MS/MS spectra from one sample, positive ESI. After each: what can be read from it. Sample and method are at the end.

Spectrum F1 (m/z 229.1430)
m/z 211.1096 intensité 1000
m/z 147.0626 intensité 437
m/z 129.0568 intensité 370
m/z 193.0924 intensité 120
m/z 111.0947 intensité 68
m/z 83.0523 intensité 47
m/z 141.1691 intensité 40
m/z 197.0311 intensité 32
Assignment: The ion is C12H21O4+. A better scan would help confirm this. Some main peaks are unassigned, so the spectrum may be mixed. Retention time: 35 s.

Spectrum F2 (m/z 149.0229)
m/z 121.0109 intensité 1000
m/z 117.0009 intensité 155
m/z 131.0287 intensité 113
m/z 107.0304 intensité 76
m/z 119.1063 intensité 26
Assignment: Best ion formula, uncertain: C8H5O3+. A better scan would help confirm this. Some main peaks are unassigned, so the spectrum may be mixed. Retention time: 36 s.

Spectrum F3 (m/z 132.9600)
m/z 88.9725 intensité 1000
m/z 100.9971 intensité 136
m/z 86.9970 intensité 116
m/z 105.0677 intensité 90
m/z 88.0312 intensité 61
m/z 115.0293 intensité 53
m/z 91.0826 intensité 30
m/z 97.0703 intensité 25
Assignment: Likely inorganic or metal-containing ion. A better scan would help confirm this. Retention time: 35 s.

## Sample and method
Organism or sample type: Homo sapiens
Instrument: LTQ Orbitrap Velos (Thermo Scientific)
Run details: material: maternal plasma
Dataset: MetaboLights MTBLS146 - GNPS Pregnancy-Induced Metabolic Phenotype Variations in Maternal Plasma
